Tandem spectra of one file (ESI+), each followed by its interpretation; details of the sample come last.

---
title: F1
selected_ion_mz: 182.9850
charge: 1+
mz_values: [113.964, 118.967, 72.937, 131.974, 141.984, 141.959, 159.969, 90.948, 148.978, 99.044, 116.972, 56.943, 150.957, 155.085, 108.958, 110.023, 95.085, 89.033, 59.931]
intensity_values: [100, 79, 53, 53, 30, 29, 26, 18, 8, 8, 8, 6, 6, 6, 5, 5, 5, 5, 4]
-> Reads as inorganic or metal-containing ion. (p = 0.80). Retention 5.0 min.

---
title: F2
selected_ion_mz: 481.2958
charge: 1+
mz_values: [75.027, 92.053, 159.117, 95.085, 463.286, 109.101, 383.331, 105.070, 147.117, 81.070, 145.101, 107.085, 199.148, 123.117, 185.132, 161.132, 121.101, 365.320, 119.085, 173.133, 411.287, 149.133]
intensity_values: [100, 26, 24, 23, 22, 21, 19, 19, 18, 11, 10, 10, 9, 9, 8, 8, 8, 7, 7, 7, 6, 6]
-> Mass differences fit H2O to 463.286. Tentative formulas, best first: C27H45O5S+ (score 0.56, explains 87%). If C27H45O5S+: peaks explained: 463.286 C27H43O4S+, 383.331 C27H43O+, 199.148 C15H19+, 185.132 C14H17+, 173.133 C13H17+, 161.132 C12H17+, 159.117 C12H15+, 149.133 C11H17+, 147.117 C11H15+, 145.101 C11H13+, 123.117 C9H15+, 121.101 C9H13+, 119.085 C9H11+, 109.101 C8H13+, 107.085 C8H11+, 105.070 C8H9+, 95.085 C7H11+, 81.070 C6H9+, 75.027 C3H7S+. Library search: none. Retention 5.0 min.

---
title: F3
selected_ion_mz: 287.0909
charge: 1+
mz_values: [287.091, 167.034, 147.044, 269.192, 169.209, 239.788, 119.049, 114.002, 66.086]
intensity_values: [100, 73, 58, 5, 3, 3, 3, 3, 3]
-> Likely Sakuranetin, COc1cc(O)c2c(c1)OC(c1ccc(O)cc1)CC2=O (C16H14O5, [M+H]+). (p = 0.73). Retention 5.0 min.
Candidates for C16H14O5 [M+H]+, with the chance of each: Sakuranetin, COc1cc(O)c2c(c1)OC(c1ccc(O)cc1)CC2=O 73% | not listed 27%
Assigned peaks: 119.049 C8H7O+ (loss of C8H8O4) | 147.044 C9H7O2+ (loss of C7H8O3) | 167.034 C8H7O4+ (loss of C8H8O) | 287.091 C16H15O5+ precursor

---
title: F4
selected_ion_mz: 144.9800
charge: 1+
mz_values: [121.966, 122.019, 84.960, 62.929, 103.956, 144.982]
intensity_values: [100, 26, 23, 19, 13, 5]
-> Reads as inorganic or metal-containing ion. (p = 0.80). Retention 5.0 min.

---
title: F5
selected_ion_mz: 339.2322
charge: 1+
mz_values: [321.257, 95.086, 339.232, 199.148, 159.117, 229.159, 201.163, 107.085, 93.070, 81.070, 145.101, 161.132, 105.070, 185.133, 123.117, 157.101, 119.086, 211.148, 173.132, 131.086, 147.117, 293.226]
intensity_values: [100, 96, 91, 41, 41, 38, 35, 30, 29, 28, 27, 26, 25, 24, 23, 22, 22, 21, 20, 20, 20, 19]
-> Low-mass fragments fit 173.132 C13H17+, 161.132 C12H17+, 159.117 C12H15+, 157.101 C12H13+, 147.117 C11H15+, 145.101 C11H13+, 131.086 C10H11+, 123.117 C9H15+, 119.086 C9H11+, 107.085 C8H11+, 105.070 C8H9+, 95.086 C7H11+, 93.070 C7H9+, 81.070 C6H9+. No formula scored well. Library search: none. Retention 5.1 min.

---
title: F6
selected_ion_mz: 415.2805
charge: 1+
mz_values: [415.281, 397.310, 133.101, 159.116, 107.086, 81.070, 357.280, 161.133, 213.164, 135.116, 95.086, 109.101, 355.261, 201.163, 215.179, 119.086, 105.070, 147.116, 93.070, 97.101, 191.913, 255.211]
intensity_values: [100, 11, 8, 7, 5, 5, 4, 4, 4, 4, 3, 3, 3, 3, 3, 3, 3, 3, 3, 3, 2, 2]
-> Composition C24H40NaO4+; not identified further. Likely class: Steroids and steroid derivatives. (p = 1.00). Retention 5.1 min.
Assigned peaks: 81.070 C6H9+ | 93.070 C7H9+ | 95.086 C7H11+ | 97.101 C7H13+ | 105.070 C8H9+ | 107.086 C8H11+ | 109.101 C8H13+ | 119.086 C9H11+ | 133.101 C10H13+ | 135.116 C10H15+ | 147.116 C11H15+ | 159.116 C12H15+ | 161.133 C12H17+ | 201.163 C15H21+ | 213.164 C16H21+ | 215.179 C16H23+ | 255.211 C19H27+ (loss of C5H13NaO4) | 355.261 C22H36NaO2+ (loss of C2H4O2) | 415.281 C24H40NaO4+ precursor

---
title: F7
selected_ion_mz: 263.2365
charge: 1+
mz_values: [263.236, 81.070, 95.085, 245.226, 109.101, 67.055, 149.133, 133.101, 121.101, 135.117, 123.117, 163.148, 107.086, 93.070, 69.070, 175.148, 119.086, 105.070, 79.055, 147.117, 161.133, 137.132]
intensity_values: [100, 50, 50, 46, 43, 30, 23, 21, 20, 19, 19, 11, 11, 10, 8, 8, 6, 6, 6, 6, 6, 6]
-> Composition C18H31O+; not identified further. (p = 1.00). Retention 5.2 min.
Assigned peaks: 67.055 C5H7+ (loss of C13H24O) | 69.070 C5H9+ (loss of C13H22O) | 79.055 C6H7+ (loss of C12H24O) | 81.070 C6H9+ (loss of C12H22O) | 93.070 C7H9+ (loss of C11H22O) | 95.085 C7H11+ (loss of C11H20O) | 105.070 C8H9+ (loss of C10H22O) | 107.086 C8H11+ (loss of C10H20O) | 109.101 C8H13+ (loss of C10H18O) | 119.086 C9H11+ (loss of C9H20O) | 121.101 C9H13+ (loss of C9H18O) | 123.117 C9H15+ (loss of C9H16O) | 133.101 C10H13+ (loss of C8H18O) | 135.117 C10H15+ (loss of C8H16O) | 137.132 C10H17+ (loss of C8H14O) | 147.117 C11H15+ (loss of C7H16O) | 149.133 C11H17+ (loss of C7H14O) | 161.133 C12H17+ (loss of C6H14O) | 163.148 C12H19+ (loss of C6H12O) | 175.148 C13H19+ (loss of C5H12O) | 245.226 C18H29+ (loss of H2O) | 263.236 C18H31O+ precursor

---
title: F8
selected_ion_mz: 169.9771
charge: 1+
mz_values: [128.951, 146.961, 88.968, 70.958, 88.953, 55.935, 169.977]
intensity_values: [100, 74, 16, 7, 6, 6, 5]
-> Reads as inorganic or metal-containing ion. (p = 0.80). Retention 5.2 min.

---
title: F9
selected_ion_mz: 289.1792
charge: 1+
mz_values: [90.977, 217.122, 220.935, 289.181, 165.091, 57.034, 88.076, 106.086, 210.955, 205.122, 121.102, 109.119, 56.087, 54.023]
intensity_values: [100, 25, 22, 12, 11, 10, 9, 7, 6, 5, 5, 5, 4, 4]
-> Ion formula probably C18H25O3+. A better scan would help confirm this. Much of the strong signal is not assigned to this ion. Retention 5.2 min.

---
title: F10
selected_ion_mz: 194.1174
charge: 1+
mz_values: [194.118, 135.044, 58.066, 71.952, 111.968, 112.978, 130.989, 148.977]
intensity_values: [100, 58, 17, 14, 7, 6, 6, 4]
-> Ion C11H16NO2+, likely [M]+ of C11H16NO2; structure open. (p = 0.81). Retention 5.2 min.
Candidates for C11H16NO2 [M]+, with the chance of each: (4-carboxyphenyl)methyl-trimethylazanium, C[N+](C)(C)Cc1ccc(C(=O)O)cc1 48% | (3-carboxyphenyl)methyl-trimethylazanium, C[N+](C)(C)Cc1cccc(C(=O)O)c1 3% | not listed 49%
Assigned peaks: 58.066 C3H8N+ (loss of C8H8O2) | 135.044 C8H7O2+ (loss of C3H9N) | 194.118 C11H16NO2+ precursor

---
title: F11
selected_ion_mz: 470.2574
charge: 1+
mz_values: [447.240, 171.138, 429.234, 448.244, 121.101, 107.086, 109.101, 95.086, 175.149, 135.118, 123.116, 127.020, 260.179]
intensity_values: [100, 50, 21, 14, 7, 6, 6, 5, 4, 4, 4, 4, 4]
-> Low-mass fragments fit 171.138 C10H19O2+, 121.101 C9H13+, 109.101 C8H13+, 107.086 C8H11+. No formula scored well. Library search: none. Retention 5.3 min.

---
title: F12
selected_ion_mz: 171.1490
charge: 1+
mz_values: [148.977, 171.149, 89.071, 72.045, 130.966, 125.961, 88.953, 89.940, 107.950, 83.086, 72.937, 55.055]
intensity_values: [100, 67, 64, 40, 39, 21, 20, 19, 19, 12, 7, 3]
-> Ion formula probably C9H19N2O+. Much of the strong signal is not assigned to this ion. Retention 5.3 min.

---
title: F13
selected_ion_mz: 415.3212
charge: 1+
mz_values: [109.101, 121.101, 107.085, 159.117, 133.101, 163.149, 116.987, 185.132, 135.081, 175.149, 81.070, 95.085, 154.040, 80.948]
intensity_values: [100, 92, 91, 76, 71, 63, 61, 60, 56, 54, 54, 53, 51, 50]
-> Ion formula probably C27H43O3+. (p = 0.76). Retention 5.3 min.
Assigned peaks: 81.070 C6H9+ | 95.085 C7H11+ | 107.085 C8H11+ | 109.101 C8H13+ | 121.101 C9H13+ | 133.101 C10H13+ | 135.081 C9H11O+ | 159.117 C12H15+ | 163.149 C12H19+ | 175.149 C13H19+ | 185.132 C14H17+

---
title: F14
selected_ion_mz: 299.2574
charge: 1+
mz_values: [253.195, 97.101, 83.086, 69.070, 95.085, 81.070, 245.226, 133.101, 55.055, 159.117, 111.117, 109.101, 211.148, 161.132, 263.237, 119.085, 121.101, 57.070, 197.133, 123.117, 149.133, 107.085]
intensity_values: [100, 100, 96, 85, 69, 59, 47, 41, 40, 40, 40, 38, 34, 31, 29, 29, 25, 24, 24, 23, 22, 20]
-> Composition C18H35O3+; not identified further. (p = 1.00). Retention 5.4 min.
Assigned peaks: 55.055 C4H7+ | 57.070 C4H9+ | 69.070 C5H9+ | 81.070 C6H9+ | 83.086 C6H11+ | 95.085 C7H11+ | 97.101 C7H13+ | 107.085 C8H11+ (loss of C10H24O3) | 109.101 C8H13+ (loss of C10H22O3) | 111.117 C8H15+ (loss of C10H20O3) | 119.085 C9H11+ (loss of C9H24O3) | 121.101 C9H13+ (loss of C9H22O3) | 123.117 C9H15+ (loss of C9H20O3) | 133.101 C10H13+ (loss of C8H22O3) | 149.133 C11H17+ (loss of C7H18O3) | 159.117 C12H15+ (loss of C6H20O3) | 161.132 C12H17+ (loss of C6H18O3) | 245.226 C18H29+ (loss of 3 H2O) | 263.237 C18H31O+ (loss of 2 H2O)

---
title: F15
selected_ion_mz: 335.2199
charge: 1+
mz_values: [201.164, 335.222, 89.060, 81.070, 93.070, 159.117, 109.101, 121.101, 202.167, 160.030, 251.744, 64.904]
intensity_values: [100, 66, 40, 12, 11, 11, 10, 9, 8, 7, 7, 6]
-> Ion formula probably C20H31O4+. A better scan would help confirm this. (p = 0.60). Retention 5.4 min.
Assigned peaks: 81.070 C6H9+ | 93.070 C7H9+ | 109.101 C8H13+ | 121.101 C9H13+ | 159.117 C12H15+ (loss of C8H16O4) | 201.164 C15H21+ (loss of C5H10O4) | 335.222 C20H31O4+ precursor

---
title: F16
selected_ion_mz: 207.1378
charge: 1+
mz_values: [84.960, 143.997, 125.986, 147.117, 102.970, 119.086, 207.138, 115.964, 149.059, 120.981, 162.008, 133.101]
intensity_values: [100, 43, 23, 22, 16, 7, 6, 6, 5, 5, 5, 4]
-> Ion formula probably C13H19O2+. A better scan would help confirm this. Much of the strong signal is not assigned to this ion. Retention 5.4 min.

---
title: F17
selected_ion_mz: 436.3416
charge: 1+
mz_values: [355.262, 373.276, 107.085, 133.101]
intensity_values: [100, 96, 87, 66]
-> Ion C26H46NO4+, likely [M+NH4]+ of C26H42O4; structure open. (p = 0.80). Retention 5.4 min.
Candidates for C26H42O4 [M+NH4]+, with the chance of each: Maxacalcitol, C=C1C(=CC=C2CCCC3(C)C2CCC3C(C)OCCC(C)(C)O)CC(O)CC1O 9% | CCOC(=O)CCC(C)C1CCC2C3C(O)CC4CC(=O)CCC4(C)C3CCC12C (in silico) 6% | not listed 85%
Assigned peaks: 107.085 C8H11+ | 133.101 C10H13+ | 355.262 C24H35O2+ (loss of C2H11NO2)

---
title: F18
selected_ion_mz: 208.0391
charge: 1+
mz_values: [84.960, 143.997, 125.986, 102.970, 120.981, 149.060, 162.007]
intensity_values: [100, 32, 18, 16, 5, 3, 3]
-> Probably not a sample metabolite as such: calcium adduct ion, CaC7H10N3O2+. (p = 0.80). Retention 5.5 min.

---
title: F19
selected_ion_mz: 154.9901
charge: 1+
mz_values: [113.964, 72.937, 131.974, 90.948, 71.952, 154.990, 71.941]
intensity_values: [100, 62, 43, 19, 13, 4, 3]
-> Reads as inorganic or metal-containing ion. (p = 0.80). Retention 5.5 min.

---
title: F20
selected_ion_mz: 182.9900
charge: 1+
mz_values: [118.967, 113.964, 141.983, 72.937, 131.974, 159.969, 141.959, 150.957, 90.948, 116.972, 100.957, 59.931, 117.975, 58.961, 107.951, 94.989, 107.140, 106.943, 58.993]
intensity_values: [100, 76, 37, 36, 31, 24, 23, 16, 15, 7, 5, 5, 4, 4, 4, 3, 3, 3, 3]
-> Reads as inorganic or metal-containing ion. (p = 0.80). Retention 5.5 min.

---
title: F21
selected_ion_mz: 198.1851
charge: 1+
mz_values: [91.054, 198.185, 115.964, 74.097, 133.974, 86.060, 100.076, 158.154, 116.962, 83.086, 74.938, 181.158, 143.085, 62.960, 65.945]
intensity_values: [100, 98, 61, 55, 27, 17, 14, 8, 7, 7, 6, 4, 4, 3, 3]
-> Ion formula probably C12H24NO+. (p = 0.90). Retention 5.5 min.
Assigned peaks: 74.097 C4H12N+ (loss of C8H12O) | 83.086 C6H11+ (loss of C6H13NO) | 86.060 C4H8NO+ (loss of C8H16) | 91.054 C7H7+ (loss of C5H17NO) | 100.076 C5H10NO+ (loss of C7H14) | 158.154 C9H20NO+ (loss of C3H4) | 181.158 C12H21O+ (loss of NH3) | 198.185 C12H24NO+ precursor

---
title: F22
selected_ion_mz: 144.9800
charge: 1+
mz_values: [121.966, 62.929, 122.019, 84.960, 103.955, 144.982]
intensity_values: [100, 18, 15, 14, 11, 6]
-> Reads as inorganic or metal-containing ion. (p = 0.80). Retention 5.5 min.

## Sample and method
Species: Rattus norvegicus
Acquired on: Q Exactive
Preparation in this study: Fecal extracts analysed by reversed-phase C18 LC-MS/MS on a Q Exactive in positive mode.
Material: feces
Treatment: control diet
Study: ONR Primary - Rat - fecal
